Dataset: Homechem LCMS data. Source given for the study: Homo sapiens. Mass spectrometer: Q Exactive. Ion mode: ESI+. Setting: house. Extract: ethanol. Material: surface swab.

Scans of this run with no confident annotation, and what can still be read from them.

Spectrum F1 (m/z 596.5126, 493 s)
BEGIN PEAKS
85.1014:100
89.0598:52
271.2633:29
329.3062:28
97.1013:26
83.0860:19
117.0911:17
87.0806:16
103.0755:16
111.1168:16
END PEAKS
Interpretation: [M+NH4]+ of C32H66O8; a weak lead is CCCCCCCCCCCCCCCOCC(C)OCC(C)OCC(C)OCCOCCOCCOCCO or something close to it. Class: Organooxygen compounds. Confidence 0.51.
Peak formulas, by exact mass: 83.0860 C6H11+; 85.1014 C6H13+; 87.0806 C5H11O+; 97.1013 C7H13+; 103.0755 C5H11O2+; 111.1168 C8H15+; 117.0911 C6H13O2+; 271.2633 C17H35O2+

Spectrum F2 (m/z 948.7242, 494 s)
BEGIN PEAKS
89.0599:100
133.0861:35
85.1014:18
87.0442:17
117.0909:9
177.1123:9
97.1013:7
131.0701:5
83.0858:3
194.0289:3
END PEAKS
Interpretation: C48H102NO16+; most likely C48H98O16 as [M+NH4]+. No structure assigned. Confidence 0.89.
Possible structures for C48H98O16 [M+NH4]+ (probability): CCCCCCCCCCCCCCCCCCOCCOCCOCCOCCOCCOCCOCCOCCOCCOCCOCCOCCOCCOCCOCCO, p=0.48; not listed, p=0.52
Peak formulas, by exact mass: 85.1014 C6H13+; 87.0442 C4H7O2+; 89.0599 C4H9O2+; 97.1013 C7H13+; 117.0909 C6H13O2+; 131.0701 C6H11O3+; 133.0861 C6H13O3+; 177.1123 C8H17O4+

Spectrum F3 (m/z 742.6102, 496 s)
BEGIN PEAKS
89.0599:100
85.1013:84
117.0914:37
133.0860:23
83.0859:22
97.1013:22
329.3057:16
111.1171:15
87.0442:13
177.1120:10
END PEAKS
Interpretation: Low-mass fragments fit 133.0860 C6H13O3+, 117.0914 C6H13O2+, 111.1171 C8H15+, 97.1013 C7H13+, 89.0599 C4H9O2+, 87.0442 C4H7O2+, 85.1013 C6H13+, 83.0859 C6H11+. Possible markers: 133.0860 (polyethylene glycol unit), 89.0599 (polyethylene glycol unit). No formula scored well. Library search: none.

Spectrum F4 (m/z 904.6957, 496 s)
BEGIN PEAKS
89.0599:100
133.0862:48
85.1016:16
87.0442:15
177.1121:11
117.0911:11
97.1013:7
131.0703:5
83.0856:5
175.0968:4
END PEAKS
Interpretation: C46H98NO15+; most likely C46H94O15 as [M+NH4]+. No structure assigned. Class: Organooxygen compounds. Confidence 0.87.
Possible structures for C46H94O15 [M+NH4]+ (probability): CCCCCCCCCCCCCCCCCCOCCOCCOCCOCCOCCOCCOCCOCCOCCOCCOCCOCCOCCOCCO, p=0.48; not listed, p=0.52
Peak formulas, by exact mass: 83.0856 C6H11+; 85.1016 C6H13+; 87.0442 C4H7O2+; 89.0599 C4H9O2+; 97.1013 C7H13+; 117.0911 C6H13O2+; 131.0703 C6H11O3+; 133.0862 C6H13O3+; 177.1121 C8H17O4+

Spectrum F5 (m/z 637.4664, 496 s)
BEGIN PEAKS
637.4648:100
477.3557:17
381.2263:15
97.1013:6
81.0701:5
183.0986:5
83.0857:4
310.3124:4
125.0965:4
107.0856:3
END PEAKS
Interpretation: Best ion formula, uncertain: C35H66NaO8+.
Peak formulas, by exact mass: 81.0701 C6H9+; 83.0857 C6H11+; 97.1013 C7H13+; 107.0856 C8H11+; 183.0986 C8H16NaO3+; 381.2263 C19H34NaO6+; 477.3557 C27H50NaO5+ loss of C8H16O3; 637.4648 C35H66NaO8+ (precursor)

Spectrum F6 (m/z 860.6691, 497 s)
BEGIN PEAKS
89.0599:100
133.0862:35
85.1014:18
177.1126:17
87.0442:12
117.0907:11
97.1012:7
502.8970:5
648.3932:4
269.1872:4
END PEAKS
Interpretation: [M+NH4]+ of C44H90O14; a weak lead is CCCCCCCCCCCCCCCCCCOCCOCCOCCOCCOCCOCCOCCOCCOCCOCCOCCOCCOCCO or something close to it. Class: Organooxygen compounds. Confidence 0.60.
Possible structures for C44H90O14 [M+NH4]+ (probability): CCCCCCCCCCCCCCCCCCOCCOCCOCCOCCOCCOCCOCCOCCOCCOCCOCCOCCOCCO, p=0.60; not listed, p=0.40
Peak formulas, by exact mass: 85.1014 C6H13+; 87.0442 C4H7O2+; 89.0599 C4H9O2+; 97.1012 C7H13+; 117.0907 C6H13O2+; 133.0862 C6H13O3+; 177.1126 C8H17O4+

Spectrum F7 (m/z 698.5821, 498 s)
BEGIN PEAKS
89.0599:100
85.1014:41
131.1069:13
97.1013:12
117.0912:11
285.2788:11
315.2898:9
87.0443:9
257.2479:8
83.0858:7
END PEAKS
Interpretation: C37H80NO10+; most likely C37H76O10 as [M+NH4]+. No structure assigned. Class: Organooxygen compounds. Confidence 0.82.
Possible structures for C37H76O10 [M+NH4]+ (probability): CCCCCCCCCCCCCCOCC(C)OCC(C)OCC(C)OCC(C)OCC(C)OCCOCCOCCOCCO, p=0.10; not listed, p=0.90
Peak formulas, by exact mass: 83.0858 C6H11+; 85.1014 C6H13+; 87.0443 C4H7O2+; 97.1013 C7H13+; 117.0912 C6H13O2+; 131.1069 C7H15O2+; 257.2479 C16H33O2+; 285.2788 C18H37O2+; 315.2898 C19H39O3+

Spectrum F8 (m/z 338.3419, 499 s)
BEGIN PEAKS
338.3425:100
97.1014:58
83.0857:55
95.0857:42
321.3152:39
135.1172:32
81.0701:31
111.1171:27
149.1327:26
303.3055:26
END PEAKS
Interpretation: C22H44NO+; most likely C22H43NO as [M+H]+. No structure assigned. Class: Fatty Acyls. Confidence 0.97.
Peak formulas, by exact mass: 81.0701 C6H9+; 83.0857 C6H11+; 95.0857 C7H11+; 97.1014 C7H13+; 111.1171 C8H15+; 135.1172 C10H15+; 149.1327 C11H17+ loss of C11H27NO; 303.3055 C22H39+ loss of H2O + NH3; 321.3152 C22H41O+ loss of NH3; 338.3425 C22H44NO+ (precursor)

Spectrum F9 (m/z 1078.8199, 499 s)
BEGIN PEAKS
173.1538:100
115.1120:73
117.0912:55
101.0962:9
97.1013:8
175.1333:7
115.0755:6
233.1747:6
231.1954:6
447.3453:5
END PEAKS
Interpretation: Low-mass fragments fit 173.1538 C10H21O2+, 117.0912 C6H13O2+, 115.1120 C7H15O+, 115.0755 C6H11O2+, 101.0962 C6H13O+, 97.1013 C7H13+. No formula scored well. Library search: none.

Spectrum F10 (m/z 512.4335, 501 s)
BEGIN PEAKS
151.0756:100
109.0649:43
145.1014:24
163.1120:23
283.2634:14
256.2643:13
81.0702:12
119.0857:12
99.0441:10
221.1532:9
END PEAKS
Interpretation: Best ion formula, uncertain: C30H58NO5+. This ion alone may not settle the call. Confidence 0.53.
Peak formulas, by exact mass: 81.0702 C6H9+; 99.0441 C5H7O2+; 109.0649 C7H9O+; 119.0857 C9H11+; 145.1014 C11H13+; 151.0756 C9H11O2+; 163.1120 C11H15O+; 221.1532 C14H21O2+; 256.2643 C16H34NO+; 283.2634 C18H35O2+

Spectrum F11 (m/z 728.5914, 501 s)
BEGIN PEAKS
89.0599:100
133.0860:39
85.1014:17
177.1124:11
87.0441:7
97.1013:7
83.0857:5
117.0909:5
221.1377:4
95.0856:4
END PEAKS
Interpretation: [M+NH4]+ of C38H78O11; a weak lead is CCCCCCCCCCCCCCCCCCOCCOCCOCCOCCOCCOCCOCCOCCOCCOCCO or something close to it. Class: Organooxygen compounds. Confidence 0.52.
Possible structures for C38H78O11 [M+NH4]+ (probability): CCCCCCCCCCCCCCCCCCOCCOCCOCCOCCOCCOCCOCCOCCOCCOCCO, p=0.52; not listed, p=0.48
Peak formulas, by exact mass: 83.0857 C6H11+; 85.1014 C6H13+; 87.0441 C4H7O2+; 97.1013 C7H13+; 117.0909 C6H13O2+

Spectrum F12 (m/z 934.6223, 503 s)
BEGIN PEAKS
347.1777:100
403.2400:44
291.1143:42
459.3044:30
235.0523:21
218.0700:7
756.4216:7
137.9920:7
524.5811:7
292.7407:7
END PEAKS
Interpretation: C56H90NO6P2+; most likely C28H43O3P as [2M+NH4]+. No structure assigned. Class: Benzene and substituted derivatives. This ion alone may not settle the call. Confidence 0.79.
Peak formulas, by exact mass: 218.0700 C5H18NO4P2+; 235.0523 C12H12O3P+; 291.1143 C16H20O3P+; 347.1777 C20H28O3P+; 403.2400 C24H36O3P+

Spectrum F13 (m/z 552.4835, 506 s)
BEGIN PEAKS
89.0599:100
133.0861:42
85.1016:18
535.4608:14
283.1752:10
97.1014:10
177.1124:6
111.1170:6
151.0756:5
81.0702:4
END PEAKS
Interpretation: [M+NH4]+ of C30H62O7; a weak lead is CCCCCCCCCCCCCCCCCCOCCOCCOCCOCCOCCOCCO or something close to it. Class: Organooxygen compounds. Confidence 0.63.
Possible structures for C30H62O7 [M+NH4]+ (probability): CCCCCCCCCCCCCCCCCCOCCOCCOCCOCCOCCOCCO, p=0.63; not listed, p=0.37
Peak formulas, by exact mass: 81.0702 C6H9+; 85.1016 C6H13+; 97.1014 C7H13+; 111.1170 C8H15+; 151.0756 C9H11O2+; 283.1752 C12H27O7+

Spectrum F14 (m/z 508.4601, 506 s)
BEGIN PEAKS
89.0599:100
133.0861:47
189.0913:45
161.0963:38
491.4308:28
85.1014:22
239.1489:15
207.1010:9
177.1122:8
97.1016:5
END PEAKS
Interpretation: C28H62NO6+; most likely C28H58O6 as [M+NH4]+. No structure assigned. Confidence 0.81.
Possible structures for C28H58O6 [M+NH4]+ (probability): 2-[2-[2-[2-(2-octadecoxyethoxy)ethoxy]ethoxy]ethoxy]ethanol, CCCCCCCCCCCCCCCCCCOCCOCCOCCOCCOCCO, p=0.44; CC(C)CCCCCCCCCCCCCCCOCCOCCOCCOCCOCCO, p=0.04; not listed, p=0.52
Peak formulas, by exact mass: 85.1014 C6H13+; 97.1016 C7H13+; 161.0963 C11H13O+; 239.1489 C10H23O6+; 491.4308 C28H59O6+ loss of NH3

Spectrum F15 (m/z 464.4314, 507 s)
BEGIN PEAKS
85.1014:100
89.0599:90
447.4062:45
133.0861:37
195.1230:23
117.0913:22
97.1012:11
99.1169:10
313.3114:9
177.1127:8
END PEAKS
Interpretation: [M+NH4]+ of C26H54O5; a weak lead is 2-[2-[2-(2-octadecoxyethoxy)ethoxy]ethoxy]ethanol, CCCCCCCCCCCCCCCCCCOCCOCCOCCOCCO or something close to it. Class: Organooxygen compounds. Confidence 0.67.
Possible structures for C26H54O5 [M+NH4]+ (probability): 2-[2-[2-(2-octadecoxyethoxy)ethoxy]ethoxy]ethanol, CCCCCCCCCCCCCCCCCCOCCOCCOCCOCCO, p=0.67; not listed, p=0.33
Peak formulas, by exact mass: 85.1014 C6H13+; 97.1012 C7H13+; 99.1169 C7H15+; 117.0913 C6H13O2+; 195.1230 C8H19O5+; 447.4062 C26H55O5+ loss of NH3
